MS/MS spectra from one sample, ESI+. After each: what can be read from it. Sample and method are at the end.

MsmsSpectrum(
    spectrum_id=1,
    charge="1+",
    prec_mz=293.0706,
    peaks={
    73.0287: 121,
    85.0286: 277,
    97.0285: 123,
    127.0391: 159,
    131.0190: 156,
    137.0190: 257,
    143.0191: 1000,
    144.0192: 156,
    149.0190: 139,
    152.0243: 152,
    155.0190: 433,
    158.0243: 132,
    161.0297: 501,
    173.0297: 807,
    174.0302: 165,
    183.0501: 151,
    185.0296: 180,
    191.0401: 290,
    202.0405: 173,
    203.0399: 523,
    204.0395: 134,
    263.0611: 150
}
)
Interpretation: Precursor loses CH2O to 263.0611. By mass alone: 127.0391 C6H7O3+, 97.0285 C5H5O2+, 85.0286 C4H5O2+, 73.0287 C3H5O2+. Retention 17 s.

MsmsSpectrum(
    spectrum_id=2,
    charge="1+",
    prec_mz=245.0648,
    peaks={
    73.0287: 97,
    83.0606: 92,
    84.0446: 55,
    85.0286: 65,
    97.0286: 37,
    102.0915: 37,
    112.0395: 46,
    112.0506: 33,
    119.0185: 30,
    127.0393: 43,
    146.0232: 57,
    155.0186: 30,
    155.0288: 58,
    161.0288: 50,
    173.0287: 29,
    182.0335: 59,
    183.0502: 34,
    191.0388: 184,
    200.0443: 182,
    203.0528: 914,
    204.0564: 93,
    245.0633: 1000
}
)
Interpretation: Precursor loses CH3NO to 200.0443. By mass alone: 112.0395 C5H6NO2+, 85.0286 C4H5O2+, 84.0446 C4H6NO+, 83.0606 C4H7N2+, 73.0287 C3H5O2+. Retention 18 s.

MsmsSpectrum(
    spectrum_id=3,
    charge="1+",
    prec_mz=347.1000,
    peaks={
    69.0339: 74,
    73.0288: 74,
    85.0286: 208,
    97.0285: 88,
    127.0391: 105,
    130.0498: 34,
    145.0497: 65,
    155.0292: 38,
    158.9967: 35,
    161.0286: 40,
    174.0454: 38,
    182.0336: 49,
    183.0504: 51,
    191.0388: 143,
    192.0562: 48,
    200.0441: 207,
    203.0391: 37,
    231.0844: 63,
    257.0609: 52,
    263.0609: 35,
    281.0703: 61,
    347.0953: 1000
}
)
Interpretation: By mass alone: 130.0498 C5H8NO3+, 127.0391 C6H7O3+, 97.0285 C5H5O2+, 85.0286 C4H5O2+, 73.0288 C3H5O2+, 69.0339 C4H5O+. Retention 18 s.

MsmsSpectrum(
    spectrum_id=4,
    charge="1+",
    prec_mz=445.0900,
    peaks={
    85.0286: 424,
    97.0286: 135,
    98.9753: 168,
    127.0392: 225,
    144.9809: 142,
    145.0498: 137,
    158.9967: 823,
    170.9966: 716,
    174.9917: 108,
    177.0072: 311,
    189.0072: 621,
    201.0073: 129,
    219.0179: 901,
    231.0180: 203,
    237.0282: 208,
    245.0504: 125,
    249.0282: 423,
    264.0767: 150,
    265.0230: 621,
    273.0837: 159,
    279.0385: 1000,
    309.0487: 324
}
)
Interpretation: Likely metal adduct ion. (p = 0.50). Retention 19 s.

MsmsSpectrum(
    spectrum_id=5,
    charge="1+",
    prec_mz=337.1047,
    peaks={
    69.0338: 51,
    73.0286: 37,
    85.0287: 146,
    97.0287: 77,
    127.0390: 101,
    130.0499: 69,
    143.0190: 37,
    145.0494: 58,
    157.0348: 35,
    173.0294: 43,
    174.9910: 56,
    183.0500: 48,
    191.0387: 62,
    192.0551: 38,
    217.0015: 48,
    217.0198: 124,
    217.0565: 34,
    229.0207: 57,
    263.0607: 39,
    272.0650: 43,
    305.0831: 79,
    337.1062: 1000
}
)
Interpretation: Best ion formula, uncertain: C18H18NaO5+. A better scan would help confirm this. Retention 20 s.

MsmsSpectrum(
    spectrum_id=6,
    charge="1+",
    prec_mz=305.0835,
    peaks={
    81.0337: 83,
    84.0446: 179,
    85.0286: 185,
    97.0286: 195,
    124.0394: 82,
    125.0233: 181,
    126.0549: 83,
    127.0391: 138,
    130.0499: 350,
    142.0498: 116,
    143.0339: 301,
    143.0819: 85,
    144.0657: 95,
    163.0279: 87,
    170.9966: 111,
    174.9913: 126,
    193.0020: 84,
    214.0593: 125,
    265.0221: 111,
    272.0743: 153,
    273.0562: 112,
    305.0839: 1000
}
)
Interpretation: By mass alone: 127.0391 C6H7O3+, 125.0233 C6H5O3+, 97.0286 C5H5O2+, 85.0286 C4H5O2+, 84.0446 C4H6NO+, 81.0337 C5H5O+. Possible markers: 84.0446 (glutamate or glutamine fragment). Retention 21 s.

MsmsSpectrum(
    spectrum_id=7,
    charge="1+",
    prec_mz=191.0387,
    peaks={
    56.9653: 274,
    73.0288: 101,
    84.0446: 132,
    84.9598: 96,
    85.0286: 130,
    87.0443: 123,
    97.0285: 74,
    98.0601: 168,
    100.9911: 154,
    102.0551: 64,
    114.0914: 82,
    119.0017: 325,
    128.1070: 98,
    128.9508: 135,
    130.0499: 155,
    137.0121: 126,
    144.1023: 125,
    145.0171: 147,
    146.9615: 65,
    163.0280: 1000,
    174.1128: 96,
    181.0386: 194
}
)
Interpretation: By mass alone: 97.0285 C5H5O2+, 87.0443 C4H7O2+, 85.0286 C4H5O2+, 73.0288 C3H5O2+. Retention 21 s.

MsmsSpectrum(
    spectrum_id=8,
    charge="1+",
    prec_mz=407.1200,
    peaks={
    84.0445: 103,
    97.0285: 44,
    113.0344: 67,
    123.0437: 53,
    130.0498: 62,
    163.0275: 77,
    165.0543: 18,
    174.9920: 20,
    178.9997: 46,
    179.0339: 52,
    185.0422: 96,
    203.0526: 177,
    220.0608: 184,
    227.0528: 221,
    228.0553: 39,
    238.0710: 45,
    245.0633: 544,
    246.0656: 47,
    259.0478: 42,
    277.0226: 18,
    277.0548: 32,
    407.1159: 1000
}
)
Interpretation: By mass alone: 130.0498 C5H8NO3+, 113.0344 C4H5N2O2+, 97.0285 C5H5O2+, 84.0445 C4H6NO+. Possible markers: 84.0445 (glutamate or glutamine fragment). Retention 22 s.

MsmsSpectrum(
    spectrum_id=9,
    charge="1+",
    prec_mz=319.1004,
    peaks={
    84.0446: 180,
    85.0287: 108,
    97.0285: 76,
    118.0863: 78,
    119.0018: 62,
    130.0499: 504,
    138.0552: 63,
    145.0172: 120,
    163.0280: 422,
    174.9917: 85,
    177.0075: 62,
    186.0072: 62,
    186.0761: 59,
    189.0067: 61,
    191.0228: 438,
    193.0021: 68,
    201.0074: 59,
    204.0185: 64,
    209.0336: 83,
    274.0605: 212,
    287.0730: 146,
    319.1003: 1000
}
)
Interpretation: Likely metal adduct ion. (p = 0.56). Retention 22 s.

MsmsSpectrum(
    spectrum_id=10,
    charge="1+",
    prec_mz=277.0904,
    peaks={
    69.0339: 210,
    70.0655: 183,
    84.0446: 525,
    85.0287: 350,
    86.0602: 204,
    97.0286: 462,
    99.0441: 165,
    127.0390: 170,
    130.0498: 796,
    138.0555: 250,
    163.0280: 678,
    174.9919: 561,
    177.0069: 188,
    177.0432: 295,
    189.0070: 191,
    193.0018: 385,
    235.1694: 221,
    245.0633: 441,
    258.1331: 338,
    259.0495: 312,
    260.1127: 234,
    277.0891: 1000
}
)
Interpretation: Precursor loses CH4O to 245.0633. By mass alone: 138.0555 C7H8NO2+, 130.0498 C5H8NO3+, 127.0390 C6H7O3+, 99.0441 C5H7O2+, 97.0286 C5H5O2+, 86.0602 C4H8NO+, 85.0287 C4H5O2+, 84.0446 C4H6NO+, 70.0655 C4H8N+, 69.0339 C4H5O+. Possible markers: 84.0446 (glutamate or glutamine fragment), 70.0655 (proline immonium). Retention 22 s.

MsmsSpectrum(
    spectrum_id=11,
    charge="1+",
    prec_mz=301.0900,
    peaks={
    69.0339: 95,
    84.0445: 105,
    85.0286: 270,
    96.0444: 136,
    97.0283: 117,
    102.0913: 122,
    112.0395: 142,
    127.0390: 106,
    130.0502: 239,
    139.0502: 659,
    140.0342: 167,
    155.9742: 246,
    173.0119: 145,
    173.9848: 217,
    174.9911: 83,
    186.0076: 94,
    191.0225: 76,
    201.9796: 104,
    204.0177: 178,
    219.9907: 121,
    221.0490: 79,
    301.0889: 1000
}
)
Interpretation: By mass alone: 140.0342 C6H6NO3+, 139.0502 C6H7N2O2+, 130.0502 C5H8NO3+, 127.0390 C6H7O3+, 112.0395 C5H6NO2+, 97.0283 C5H5O2+, 96.0444 C5H6NO+, 85.0286 C4H5O2+, 84.0445 C4H6NO+, 69.0339 C4H5O+. Possible markers: 84.0445 (glutamate or glutamine fragment). Retention 22 s.

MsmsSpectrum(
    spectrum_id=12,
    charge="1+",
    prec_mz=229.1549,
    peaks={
    58.0656: (13, "C3H8N+"),
    60.0813: (30, "C3H10N+ protonated trimethylamine"),
    70.0655: (77, "C4H8N+ pyrrolinium (proline/pyrrolidine immonium)"),
    84.0445: (10, "C4H6NO+"),
    86.0602: (20, "C4H8NO+"),
    87.0442: (11, "C4H7O2+"),
    97.0284: (9, "C5H5O2+"),
    98.0601: (19, "C5H8NO+"),
    114.0550: (14, "C5H8NO2+"),
    124.0757: (19, "C7H10NO+"),
    130.0498: (9, "C5H8NO3+ (C6H13N lost)"),
    141.0656: (12, "C6H9N2O2+ (C5H12O lost)"),
    142.0863: (149, "C7H12NO2+ (C4H9NO lost)"),
    143.0902: 9,
    160.0969: (13, "C7H14NO3+ (C4H7N lost)"),
    170.0813: (12, "C8H12NO3+ (C3H9N lost)"),
    182.0814: 13,
    194.0812: 30,
    211.1076: 12,
    212.0916: 10,
    212.1285: (11, "C11H18NO3+ (NH3 lost)"),
    229.1548: (1000, "C11H21N2O3+ precursor")
}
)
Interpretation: Likely Tmap, CC(C(=O)N1CCCC1C(=O)[O-])[N+](C)(C)C (C11H21N2O3, [M]+). (p = 0.77). Retention 22 s.
Ranked candidates for C11H20N2O3 [M]+: Tmap, CC(C(=O)N1CCCC1C(=O)[O-])[N+](C)(C)C 0.77; other 0.23

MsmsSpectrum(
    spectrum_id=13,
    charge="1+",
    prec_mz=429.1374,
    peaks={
    85.0286: (21, "C4H5O2+"),
    97.0283: (24, "C5H5O2+"),
    103.0390: 8,
    115.0392: (10, "C5H7O3+"),
    185.0422: (34, "C6H10NaO5+"),
    205.0475: (111, "C9H10NaO4+"),
    206.0506: 11,
    266.0758: (26, "C11H15NaO6+•"),
    267.0834: (211, "C11H16NaO6+"),
    268.0865: 17,
    429.1370: (1000, "C17H26NaO11+ precursor")
}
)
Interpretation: [M+Na]+ of C17H26O11; a weak lead is COc1cc(C(O)C(O)CO)cc(OC)c1OC1OC(CO)C(O)C(O)C1O or something close to it. (p = 0.69). Retention 22 s.
Ranked candidates for C17H26O11 [M+Na]+: COc1cc(C(O)C(O)CO)cc(OC)c1OC1OC(CO)C(O)C(O)C1O 0.69; other 0.31

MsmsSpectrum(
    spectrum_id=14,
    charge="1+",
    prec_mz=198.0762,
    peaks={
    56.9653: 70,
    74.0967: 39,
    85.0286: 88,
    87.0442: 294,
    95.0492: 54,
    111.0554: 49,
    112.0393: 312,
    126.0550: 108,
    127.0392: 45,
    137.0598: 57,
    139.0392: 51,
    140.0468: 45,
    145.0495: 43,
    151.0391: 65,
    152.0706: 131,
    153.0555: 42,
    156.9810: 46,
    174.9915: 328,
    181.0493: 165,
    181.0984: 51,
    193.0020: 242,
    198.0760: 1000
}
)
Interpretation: Likely calcium adduct ion: CaC3H16N3O4+. (p = 0.56). Retention 23 s.

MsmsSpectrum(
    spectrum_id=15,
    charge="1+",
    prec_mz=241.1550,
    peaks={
    58.0656: (25, "C3H8N+"),
    69.0338: (12, "C4H5O+"),
    70.0655: (13, "C4H8N+"),
    73.0289: (13, "C3H5O2+"),
    84.0807: (16, "C5H10N+"),
    85.0286: (17, "C4H5O2+"),
    86.0602: (26, "C4H8NO+"),
    87.0442: (52, "C4H7O2+"),
    97.0285: (23, "C5H5O2+"),
    99.0440: (22, "C5H7O2+"),
    109.0285: (13, "C6H5O2+"),
    112.0392: (12, "C5H6NO2+"),
    126.0549: (18, "C6H8NO2+"),
    127.0393: (14, "C6H7O3+"),
    128.1072: (14, "C7H14NO+"),
    148.0758: (21, "C9H10NO+ (C3H11NO2 lost)"),
    164.0690: 18,
    196.0967: (63, "C10H14NO3+ (C2H7N lost)"),
    222.0751: 13,
    222.1125: 16,
    224.0923: 11,
    241.1548: (1000, "C12H21N2O3+ precursor")
}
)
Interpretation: Best ion formula, uncertain: C12H21N2O3+. (p = 0.78). Retention 23 s.

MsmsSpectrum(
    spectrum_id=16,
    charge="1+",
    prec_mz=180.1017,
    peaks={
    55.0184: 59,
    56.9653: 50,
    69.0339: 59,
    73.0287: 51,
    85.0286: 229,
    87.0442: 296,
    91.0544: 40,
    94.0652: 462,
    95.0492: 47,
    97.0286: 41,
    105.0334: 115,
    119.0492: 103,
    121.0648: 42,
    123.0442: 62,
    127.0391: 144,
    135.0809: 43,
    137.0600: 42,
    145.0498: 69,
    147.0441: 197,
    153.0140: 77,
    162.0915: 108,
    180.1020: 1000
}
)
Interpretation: Precursor loses H2O to 162.0915. Formula candidates: C10H14NO2+ (score 0.87, explains 75%). The first would be C10H13NO2 as [M+H]+. Under C10H14NO2+: assigned ions: 162.0915 C10H12NO+, 137.0600 C8H9O2+, 135.0809 C9H11O+, 123.0442 C7H7O2+, 121.0648 C8H9O+, 119.0492 C8H7O+, 105.0334 C7H5O+, 97.0286 C5H5O2+, 95.0492 C6H7O+, 94.0652 C6H8N+, 91.0544 C7H7+, 87.0442 C4H7O2+, 85.0286 C4H5O2+, 73.0287 C3H5O2+, 69.0339 C4H5O+, 55.0184 C3H3O+. Retention 24 s.

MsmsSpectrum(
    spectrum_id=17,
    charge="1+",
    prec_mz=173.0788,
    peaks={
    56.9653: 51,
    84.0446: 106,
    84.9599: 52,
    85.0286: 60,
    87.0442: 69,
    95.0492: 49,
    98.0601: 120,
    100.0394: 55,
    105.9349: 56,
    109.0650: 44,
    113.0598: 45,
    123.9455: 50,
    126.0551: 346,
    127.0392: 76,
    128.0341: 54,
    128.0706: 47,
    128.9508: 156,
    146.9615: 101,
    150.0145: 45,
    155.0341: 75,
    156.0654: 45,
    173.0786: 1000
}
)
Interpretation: Best ion formula, uncertain: C6H14NaO4+. A better scan would help confirm this. Retention 24 s.

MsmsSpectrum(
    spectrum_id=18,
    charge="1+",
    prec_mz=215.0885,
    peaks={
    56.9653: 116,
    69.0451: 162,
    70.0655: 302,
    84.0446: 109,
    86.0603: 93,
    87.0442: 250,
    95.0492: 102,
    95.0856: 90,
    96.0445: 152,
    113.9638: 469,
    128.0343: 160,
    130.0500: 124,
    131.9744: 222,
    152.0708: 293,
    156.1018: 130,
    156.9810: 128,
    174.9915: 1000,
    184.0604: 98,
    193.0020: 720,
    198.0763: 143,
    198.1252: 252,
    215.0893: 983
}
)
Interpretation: By mass alone: 96.0445 C5H6NO+, 87.0442 C4H7O2+. Retention 24 s.

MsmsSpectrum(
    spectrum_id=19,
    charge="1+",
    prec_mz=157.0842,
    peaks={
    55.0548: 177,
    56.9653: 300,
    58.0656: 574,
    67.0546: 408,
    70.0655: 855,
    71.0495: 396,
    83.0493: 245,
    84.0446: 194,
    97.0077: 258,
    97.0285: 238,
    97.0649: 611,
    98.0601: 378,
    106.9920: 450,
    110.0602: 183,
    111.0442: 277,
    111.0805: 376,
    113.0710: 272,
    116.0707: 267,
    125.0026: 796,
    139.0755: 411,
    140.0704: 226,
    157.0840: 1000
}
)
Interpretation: By mass alone: 116.0707 C5H10NO2+, 113.0710 C5H9N2O+, 111.0805 C7H11O+, 111.0442 C6H7O2+, 110.0602 C6H8NO+, 98.0601 C5H8NO+, 97.0649 C6H9O+, 97.0285 C5H5O2+, 84.0446 C4H6NO+, 83.0493 C5H7O+. Possible markers: 84.0446 (glutamate or glutamine fragment). Retention 25 s.

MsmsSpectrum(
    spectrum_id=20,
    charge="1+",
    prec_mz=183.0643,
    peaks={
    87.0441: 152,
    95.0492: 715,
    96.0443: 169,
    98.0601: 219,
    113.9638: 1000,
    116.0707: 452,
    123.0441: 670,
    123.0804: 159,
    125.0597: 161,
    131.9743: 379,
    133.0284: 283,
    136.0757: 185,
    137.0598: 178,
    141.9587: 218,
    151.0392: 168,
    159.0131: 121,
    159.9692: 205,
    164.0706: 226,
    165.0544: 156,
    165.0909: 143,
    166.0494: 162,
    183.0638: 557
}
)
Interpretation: Precursor loses H2O to 165.0544, CH4O to 151.0392, CH2O2 to 137.0598, C2H4O2 to 123.0441. By mass alone: 125.0597 C7H9O2+, 123.0441 C7H7O2+, 95.0492 C6H7O+, 87.0441 C4H7O2+. Retention 25 s.

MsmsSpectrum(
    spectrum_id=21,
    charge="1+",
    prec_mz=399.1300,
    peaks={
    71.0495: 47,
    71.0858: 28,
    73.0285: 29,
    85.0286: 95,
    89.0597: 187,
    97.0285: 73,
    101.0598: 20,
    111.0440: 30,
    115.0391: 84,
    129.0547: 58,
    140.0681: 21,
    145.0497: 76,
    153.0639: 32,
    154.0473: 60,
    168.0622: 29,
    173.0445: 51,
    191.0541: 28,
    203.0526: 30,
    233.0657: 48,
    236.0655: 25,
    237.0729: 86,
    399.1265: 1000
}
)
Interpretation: By mass alone: 129.0547 C6H9O3+, 115.0391 C5H7O3+, 111.0440 C6H7O2+, 101.0598 C5H9O2+, 97.0285 C5H5O2+, 89.0597 C4H9O2+, 85.0286 C4H5O2+, 73.0285 C3H5O2+, 71.0858 C5H11+, 71.0495 C4H7O+. Possible markers: 89.0597 (polyethylene glycol unit). Retention 25 s.

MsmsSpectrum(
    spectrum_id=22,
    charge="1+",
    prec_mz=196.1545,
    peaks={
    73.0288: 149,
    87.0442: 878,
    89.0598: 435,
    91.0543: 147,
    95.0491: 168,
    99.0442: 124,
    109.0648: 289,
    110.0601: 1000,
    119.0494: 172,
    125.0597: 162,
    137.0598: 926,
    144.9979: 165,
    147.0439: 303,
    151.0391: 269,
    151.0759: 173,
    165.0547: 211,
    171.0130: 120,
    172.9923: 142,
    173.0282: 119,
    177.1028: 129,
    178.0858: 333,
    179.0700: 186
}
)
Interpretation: Ion formula C8H22NO4+; adduct and structure open. A better scan would help confirm this. Much of the strong signal is not assigned to this ion. Retention 26 s.

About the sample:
Sample origin: Homo sapiens
MS platform: Q Exactive
Time: day 5
Method: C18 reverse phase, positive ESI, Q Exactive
Material: arm skin swab
Extract: ethanol-water (9:1)
Tags: SEED, untargeted metabolomics, fecal
